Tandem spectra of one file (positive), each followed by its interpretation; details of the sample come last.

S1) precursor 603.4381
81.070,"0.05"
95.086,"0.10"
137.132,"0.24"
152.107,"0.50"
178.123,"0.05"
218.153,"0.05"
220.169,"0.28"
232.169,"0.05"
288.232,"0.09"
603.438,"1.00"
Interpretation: Candidate ion formulas, none certain: C35H59N2O6+, score 0.15. Fragments with one fitting formula: 95.086 C7H11+, 81.070 C6H9+. Retention time: 787 s.

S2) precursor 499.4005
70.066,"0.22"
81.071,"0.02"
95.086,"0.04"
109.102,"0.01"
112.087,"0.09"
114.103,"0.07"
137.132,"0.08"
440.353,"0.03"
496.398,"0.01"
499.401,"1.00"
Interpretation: C30H51N4O2+; most likely C30H50N4O2 as [M+H]+. No structure assigned. Estimated probability 0.86. Retention time: 771 s.
Fragment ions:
m/z 440.353 C29H46NO2+
m/z 114.103 C5H12N3+
m/z 112.087 C5H10N3+
m/z 109.102 C8H13+
m/z 95.086 C7H11+
m/z 81.071 C6H9+
m/z 70.066 C4H8N+

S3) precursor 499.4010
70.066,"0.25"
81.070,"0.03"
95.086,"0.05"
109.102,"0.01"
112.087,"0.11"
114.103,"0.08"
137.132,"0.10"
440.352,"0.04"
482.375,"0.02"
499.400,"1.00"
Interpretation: C30H51N4O2+; most likely C30H50N4O2 as [M+H]+. No structure assigned. Estimated probability 0.86. Retention time: 775 s.
Fragment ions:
m/z 499.400 C30H51N4O2+ precursor
m/z 482.375 C30H48N3O2+
m/z 440.352 C29H46NO2+
m/z 114.103 C5H12N3+
m/z 112.087 C5H10N3+
m/z 109.102 C8H13+
m/z 95.086 C7H11+
m/z 81.070 C6H9+
m/z 70.066 C4H8N+

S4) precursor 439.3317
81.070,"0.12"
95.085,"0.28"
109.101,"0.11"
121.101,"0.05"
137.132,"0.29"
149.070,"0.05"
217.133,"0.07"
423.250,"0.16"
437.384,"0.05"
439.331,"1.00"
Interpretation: Tentative composition C28H43N2O2+. Estimated probability 0.72. Retention time: 767 s.
Fragment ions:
m/z 439.331 C28H43N2O2+ precursor
m/z 217.133 C13H17N2O+
m/z 149.070 C8H9N2O+
m/z 109.101 C8H13+
m/z 95.085 C7H11+
m/z 81.070 C6H9+

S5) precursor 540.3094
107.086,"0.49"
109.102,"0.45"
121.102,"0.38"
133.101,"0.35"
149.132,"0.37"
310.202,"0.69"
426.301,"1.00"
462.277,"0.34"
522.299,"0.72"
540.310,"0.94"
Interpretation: Candidate ion formulas, none certain: C28H47NO7P+, score 0.57; C35H42NO4+, score 0.33. Top candidate: [M+H]+ of C28H46NO7P. If C28H47NO7P+: main product ions: 522.299 C28H45NO6P+, 462.277 C26H41NO4P+, 426.301 C27H40NO3+, 310.202 C17H28NO4+, 149.132 C11H17+, 109.102 C8H13+, 107.086 C8H11+. Mass differences fit H2O to 522.299. Retention time: 774 s.

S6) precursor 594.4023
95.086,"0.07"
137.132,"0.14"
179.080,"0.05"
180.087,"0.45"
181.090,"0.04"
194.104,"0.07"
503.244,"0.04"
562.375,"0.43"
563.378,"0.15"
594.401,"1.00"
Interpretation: Candidate ion formulas, none certain: C33H56NO8+, score 0.26. Mass differences fit CH4O to 562.375. Fragments with one fitting formula: 95.086 C7H11+. Retention time: 776 s.

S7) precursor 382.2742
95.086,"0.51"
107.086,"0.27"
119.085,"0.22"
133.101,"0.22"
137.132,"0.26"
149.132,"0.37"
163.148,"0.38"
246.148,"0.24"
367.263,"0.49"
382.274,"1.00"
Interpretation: Tentative composition C25H36NO2+. Another ion of the same compound would help confirm this. Estimated probability 0.79. Retention time: 764 s.
Fragment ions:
m/z 382.274 C25H36NO2+ precursor
m/z 246.148 C15H20NO2+
m/z 163.148 C12H19+
m/z 149.132 C11H17+
m/z 119.085 C9H11+
m/z 107.086 C8H11+
m/z 95.086 C7H11+

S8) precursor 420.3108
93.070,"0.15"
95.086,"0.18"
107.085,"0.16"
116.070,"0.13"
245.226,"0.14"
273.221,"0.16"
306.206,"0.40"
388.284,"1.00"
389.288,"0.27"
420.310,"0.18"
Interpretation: C25H42NO4+; most likely C25H41NO4 as [M+H]+. No structure assigned. Estimated probability 0.76. Retention time: 783 s.
Fragment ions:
m/z 420.310 C25H42NO4+ precursor
m/z 388.284 C24H38NO3+
m/z 306.206 C18H28NO3+
m/z 273.221 C19H29O+
m/z 245.226 C18H29+
m/z 116.070 C5H10NO2+
m/z 107.085 C8H11+
m/z 95.086 C7H11+
m/z 93.070 C7H9+

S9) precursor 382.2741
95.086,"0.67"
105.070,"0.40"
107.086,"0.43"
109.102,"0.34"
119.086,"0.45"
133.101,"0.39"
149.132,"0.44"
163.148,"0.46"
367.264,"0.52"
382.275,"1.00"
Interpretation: Tentative composition C25H36NO2+. Another ion of the same compound would help confirm this. Estimated probability 0.54. Retention time: 768 s.
Fragment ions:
m/z 382.275 C25H36NO2+ precursor
m/z 163.148 C12H19+
m/z 149.132 C11H17+
m/z 119.086 C9H11+
m/z 109.102 C8H13+
m/z 107.086 C8H11+
m/z 105.070 C8H9+
m/z 95.086 C7H11+

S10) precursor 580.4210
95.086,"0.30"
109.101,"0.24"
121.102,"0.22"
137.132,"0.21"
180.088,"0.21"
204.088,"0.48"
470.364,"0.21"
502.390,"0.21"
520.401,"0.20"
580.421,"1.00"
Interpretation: C33H58NO7+; most likely C33H57NO7 as [M+H]+. No structure assigned. Estimated probability 0.85. Retention time: 769 s.
Fragment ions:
m/z 580.421 C33H58NO7+ precursor
m/z 520.401 C31H54NO5+
m/z 502.390 C31H52NO4+
m/z 470.364 C30H48NO3+
m/z 204.088 C8H14NO5+
m/z 180.088 C6H14NO5+
m/z 109.101 C8H13+
m/z 95.086 C7H11+

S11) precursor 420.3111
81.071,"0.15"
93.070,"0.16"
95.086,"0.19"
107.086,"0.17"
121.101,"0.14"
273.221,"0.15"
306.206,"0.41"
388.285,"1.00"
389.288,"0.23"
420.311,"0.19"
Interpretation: C25H42NO4+; most likely C25H41NO4 as [M+H]+. No structure assigned. Estimated probability 0.76. Retention time: 782 s.
Fragment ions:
m/z 420.311 C25H42NO4+ precursor
m/z 388.285 C24H38NO3+
m/z 306.206 C18H28NO3+
m/z 273.221 C19H29O+
m/z 107.086 C8H11+
m/z 95.086 C7H11+
m/z 93.070 C7H9+
m/z 81.071 C6H9+

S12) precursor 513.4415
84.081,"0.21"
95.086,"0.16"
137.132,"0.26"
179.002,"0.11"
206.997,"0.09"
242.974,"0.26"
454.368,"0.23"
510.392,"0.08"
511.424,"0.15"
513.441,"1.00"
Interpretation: Mass differences fit C3H9N to 454.368. Fragments with one fitting formula: 95.086 C7H11+, 84.081 C5H10N+. Commonly read as 84.081 (lysine or pipecolate immonium), though other structures fit. Retention time: 783 s.

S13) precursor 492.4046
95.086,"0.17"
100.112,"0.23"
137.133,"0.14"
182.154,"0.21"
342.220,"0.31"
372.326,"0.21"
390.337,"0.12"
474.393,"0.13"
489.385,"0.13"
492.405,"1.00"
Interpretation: C30H54NO4+; most likely C30H53NO4 as [M+H]+. No structure assigned. Estimated probability 0.86. Retention time: 787 s.
Fragment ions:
m/z 492.405 C30H54NO4+ precursor
m/z 474.393 C30H52NO3+
m/z 390.337 C25H44NO2+
m/z 372.326 C25H42NO+
m/z 182.154 C11H20NO+
m/z 100.112 C6H14N+
m/z 95.086 C7H11+

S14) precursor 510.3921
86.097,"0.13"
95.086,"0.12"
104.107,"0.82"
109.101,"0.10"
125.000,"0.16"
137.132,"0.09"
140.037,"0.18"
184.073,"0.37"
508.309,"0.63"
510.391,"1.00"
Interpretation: Tentatively the lipid LPC O-18:0 (C26H56NO6P, [M+H]+). Estimated probability 0.54. Retention time: 765 s.
Fragment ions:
m/z 510.391 C26H57NO6P+ precursor
m/z 184.073 C5H15NO4P+
m/z 125.000 C2H6O4P+
m/z 109.101 C8H13+
m/z 104.107 C5H14NO+
m/z 95.086 C7H11+
m/z 86.097 C5H12N+

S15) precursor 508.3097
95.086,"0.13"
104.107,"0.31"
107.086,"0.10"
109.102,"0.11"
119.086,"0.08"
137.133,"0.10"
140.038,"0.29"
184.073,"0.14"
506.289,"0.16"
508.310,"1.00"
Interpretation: Candidate ion formulas, none certain: C28H46NO5S+, score 0.44. Fragments with one fitting formula: 119.086 C9H11+, 109.102 C8H13+, 107.086 C8H11+, 104.107 C5H14NO+, 95.086 C7H11+. Commonly read as 104.107 (choline), though other structures fit. Retention time: 772 s.

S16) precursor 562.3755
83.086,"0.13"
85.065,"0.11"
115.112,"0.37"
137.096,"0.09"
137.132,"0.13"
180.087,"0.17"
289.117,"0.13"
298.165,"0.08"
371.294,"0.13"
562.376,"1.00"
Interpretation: Candidate ion formulas, none certain: C32H52NO7+, score 0.33. Fragments with one fitting formula: 85.065 C5H9O+, 83.086 C6H11+. Retention time: 787 s.

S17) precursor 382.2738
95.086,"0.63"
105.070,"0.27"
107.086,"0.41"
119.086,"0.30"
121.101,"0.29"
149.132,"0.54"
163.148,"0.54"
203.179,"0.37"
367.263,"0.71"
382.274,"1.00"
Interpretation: Tentative composition C25H36NO2+. Another ion of the same compound would help confirm this. Estimated probability 0.80. Retention time: 763 s.
Fragment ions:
m/z 382.274 C25H36NO2+ precursor
m/z 203.179 C15H23+
m/z 163.148 C12H19+
m/z 149.132 C11H17+
m/z 119.086 C9H11+
m/z 107.086 C8H11+
m/z 105.070 C8H9+
m/z 95.086 C7H11+

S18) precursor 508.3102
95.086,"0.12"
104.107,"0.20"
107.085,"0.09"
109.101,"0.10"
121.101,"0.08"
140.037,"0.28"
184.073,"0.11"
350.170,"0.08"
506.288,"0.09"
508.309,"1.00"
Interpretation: Fragments with one fitting formula: 109.101 C8H13+, 107.085 C8H11+, 104.107 C5H14NO+, 95.086 C7H11+. Commonly read as 104.107 (choline), though other structures fit. Retention time: 775 s.

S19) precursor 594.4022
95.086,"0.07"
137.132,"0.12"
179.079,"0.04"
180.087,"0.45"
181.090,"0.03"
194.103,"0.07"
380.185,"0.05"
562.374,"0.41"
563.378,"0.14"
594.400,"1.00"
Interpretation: Candidate ion formulas, none certain: C33H56NO8+, score 0.26. Mass differences fit CH4O to 562.374. Fragments with one fitting formula: 95.086 C7H11+. Retention time: 777 s.

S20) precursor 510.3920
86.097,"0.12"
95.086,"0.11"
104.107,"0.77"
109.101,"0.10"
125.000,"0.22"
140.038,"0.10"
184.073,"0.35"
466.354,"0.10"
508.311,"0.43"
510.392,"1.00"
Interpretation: Tentatively the lipid LPC O-18:0 (C26H56NO6P, [M+H]+). Estimated probability 0.54. Retention time: 763 s.
Fragment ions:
m/z 510.392 C26H57NO6P+ precursor
m/z 184.073 C5H15NO4P+
m/z 125.000 C2H6O4P+
m/z 109.101 C8H13+
m/z 104.107 C5H14NO+
m/z 95.086 C7H11+
m/z 86.097 C5H12N+

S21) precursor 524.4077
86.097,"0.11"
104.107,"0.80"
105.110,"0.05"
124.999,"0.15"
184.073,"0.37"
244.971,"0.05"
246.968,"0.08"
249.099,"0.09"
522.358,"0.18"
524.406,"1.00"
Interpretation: C27H59NO6P+; most likely C27H58NO6P as [M+H]+. No structure assigned. Class: Glycerophospholipids. Estimated probability 0.87. Retention time: 778 s.
Fragment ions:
m/z 524.406 C27H59NO6P+ precursor
m/z 184.073 C5H15NO4P+
m/z 124.999 C2H6O4P+
m/z 104.107 C5H14NO+
m/z 86.097 C5H12N+

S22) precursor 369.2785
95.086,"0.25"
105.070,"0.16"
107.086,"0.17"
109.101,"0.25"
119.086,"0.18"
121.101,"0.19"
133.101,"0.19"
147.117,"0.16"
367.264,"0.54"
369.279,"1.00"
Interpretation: Composition C25H37O2+; not identified further. Estimated probability 1.00. Retention time: 768 s.
Fragment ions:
m/z 369.279 C25H37O2+ precursor
m/z 147.117 C11H15+
m/z 119.086 C9H11+
m/z 109.101 C8H13+
m/z 107.086 C8H11+
m/z 105.070 C8H9+
m/z 95.086 C7H11+

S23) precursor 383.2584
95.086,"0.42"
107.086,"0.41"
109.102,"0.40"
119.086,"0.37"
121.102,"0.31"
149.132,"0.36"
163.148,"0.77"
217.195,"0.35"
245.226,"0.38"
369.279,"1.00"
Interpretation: Tentative composition C25H35O3+. Estimated probability 0.61. Retention time: 773 s.
Fragment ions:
m/z 245.226 C18H29+
m/z 217.195 C16H25+
m/z 163.148 C12H19+
m/z 149.132 C11H17+
m/z 119.086 C9H11+
m/z 109.102 C8H13+
m/z 107.086 C8H11+
m/z 95.086 C7H11+

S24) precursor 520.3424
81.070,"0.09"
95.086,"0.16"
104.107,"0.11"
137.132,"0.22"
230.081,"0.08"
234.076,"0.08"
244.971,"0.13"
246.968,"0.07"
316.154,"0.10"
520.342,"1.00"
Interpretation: Fragments with one fitting formula: 104.107 C5H14NO+, 95.086 C7H11+, 81.070 C6H9+. Commonly read as 104.107 (choline), though other structures fit. Retention time: 785 s.

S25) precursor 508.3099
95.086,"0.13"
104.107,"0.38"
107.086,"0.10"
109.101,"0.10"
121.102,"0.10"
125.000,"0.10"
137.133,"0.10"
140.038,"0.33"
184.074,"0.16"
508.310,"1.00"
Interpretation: Candidate ion formulas, none certain: C28H46NO5S+, score 0.56. If C28H46NO5S+: peaks explained: 140.038 C3H10NO3S+, 109.101 C8H13+, 107.086 C8H11+, 104.107 C5H14NO+, 95.086 C7H11+. Retention time: 771 s.

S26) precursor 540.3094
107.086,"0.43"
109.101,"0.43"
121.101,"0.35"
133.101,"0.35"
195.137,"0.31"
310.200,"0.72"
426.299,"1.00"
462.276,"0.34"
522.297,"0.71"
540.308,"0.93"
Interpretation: Candidate ion formulas, none certain: C28H47NO7P+, score 0.86. Top candidate: [M+H]+ of C28H46NO7P. If C28H47NO7P+: assigned ions: 522.297 C28H45NO6P+, 462.276 C26H41NO4P+, 310.200 C17H28NO4+, 195.137 C12H19O2+, 109.101 C8H13+, 107.086 C8H11+. Mass differences fit H2O to 522.297. Retention time: 775 s.

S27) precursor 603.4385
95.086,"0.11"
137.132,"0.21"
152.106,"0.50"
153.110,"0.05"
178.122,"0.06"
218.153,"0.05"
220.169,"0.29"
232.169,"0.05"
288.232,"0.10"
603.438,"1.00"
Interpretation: Fragments with one fitting formula: 95.086 C7H11+. Retention time: 786 s.

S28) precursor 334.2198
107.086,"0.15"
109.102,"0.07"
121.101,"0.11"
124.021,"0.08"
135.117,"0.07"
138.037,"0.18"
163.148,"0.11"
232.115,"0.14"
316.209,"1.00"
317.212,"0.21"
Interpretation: Tentative composition C20H32NOS+. Estimated probability 0.68. Retention time: 784 s.
Fragment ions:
m/z 316.209 C20H30NS+
m/z 232.115 C14H18NS+
m/z 163.148 C12H19+
m/z 138.037 C7H8NS+
m/z 124.021 C6H6NS+
m/z 109.102 C8H13+
m/z 107.086 C8H11+

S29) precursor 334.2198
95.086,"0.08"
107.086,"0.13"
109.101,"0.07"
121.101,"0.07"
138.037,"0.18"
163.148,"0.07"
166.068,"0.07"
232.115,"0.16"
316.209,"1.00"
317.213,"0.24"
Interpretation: Tentative composition C20H32NOS+. Estimated probability 0.68. Retention time: 782 s.
Fragment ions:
m/z 316.209 C20H30NS+
m/z 232.115 C14H18NS+
m/z 166.068 C9H12NS+
m/z 163.148 C12H19+
m/z 138.037 C7H8NS+
m/z 109.101 C8H13+
m/z 107.086 C8H11+
m/z 95.086 C7H11+

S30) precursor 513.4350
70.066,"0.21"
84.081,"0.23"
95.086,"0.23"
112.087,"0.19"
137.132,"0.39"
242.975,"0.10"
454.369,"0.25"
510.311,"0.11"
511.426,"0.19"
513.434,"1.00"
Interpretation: Fragments with one fitting formula: 95.086 C7H11+, 84.081 C5H10N+, 70.066 C4H8N+. Commonly read as 84.081 (lysine or pipecolate immonium), 70.066 (proline immonium), though other structures fit. Retention time: 787 s.

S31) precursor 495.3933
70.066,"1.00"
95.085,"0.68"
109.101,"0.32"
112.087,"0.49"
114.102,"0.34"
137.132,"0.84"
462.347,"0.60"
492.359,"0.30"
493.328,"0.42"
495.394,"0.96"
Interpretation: Candidate ion formulas, none certain: C32H51N2O2+, score 0.28. Fragments with one fitting formula: 109.101 C8H13+, 95.085 C7H11+, 70.066 C4H8N+. Commonly read as 70.066 (proline immonium), though other structures fit. Retention time: 779 s.

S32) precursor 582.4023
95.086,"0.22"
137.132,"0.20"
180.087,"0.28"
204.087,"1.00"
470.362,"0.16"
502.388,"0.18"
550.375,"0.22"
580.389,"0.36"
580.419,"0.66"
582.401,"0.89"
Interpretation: Mass differences fit CH4O to 550.375. Fragments with one fitting formula: 95.086 C7H11+. Retention time: 765 s.

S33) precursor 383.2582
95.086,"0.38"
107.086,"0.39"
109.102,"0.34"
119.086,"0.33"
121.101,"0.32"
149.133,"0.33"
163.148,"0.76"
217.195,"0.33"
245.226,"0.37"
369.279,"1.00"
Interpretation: Tentative composition C25H35O3+. Estimated probability 0.61. Retention time: 772 s.
Fragment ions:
m/z 245.226 C18H29+
m/z 217.195 C16H25+
m/z 163.148 C12H19+
m/z 149.133 C11H17+
m/z 119.086 C9H11+
m/z 109.102 C8H13+
m/z 107.086 C8H11+
m/z 95.086 C7H11+

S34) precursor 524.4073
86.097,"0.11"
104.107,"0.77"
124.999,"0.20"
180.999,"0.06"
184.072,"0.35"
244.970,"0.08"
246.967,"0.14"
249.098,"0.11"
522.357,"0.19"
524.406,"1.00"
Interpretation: Tentatively the lipid LPC O-19:0 (C27H58NO6P, [M+H]+). Estimated probability 0.63. Retention time: 777 s.
Fragment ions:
m/z 524.406 C27H59NO6P+ precursor
m/z 184.072 C5H15NO4P+
m/z 124.999 C2H6O4P+
m/z 104.107 C5H14NO+
m/z 86.097 C5H12N+

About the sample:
Organism or sample type: Tethya (sponge)
Study design: Marine sponges of many genera from several tropical locations were profiled by LC-MS/MS to study bromotyrosine alkaloids and their link to the microbiome. The design is observational, comparing sponge genera, with technical replicate injections per specimen.
Extract: dichloromethane-methanol (1:1)
Material: frozen sponge tissue
Method: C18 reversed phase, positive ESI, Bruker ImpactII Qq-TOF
Setting: Solomon Islands
Project: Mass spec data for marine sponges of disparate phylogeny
Keywords: Marine sponge, Natural products
MassIVE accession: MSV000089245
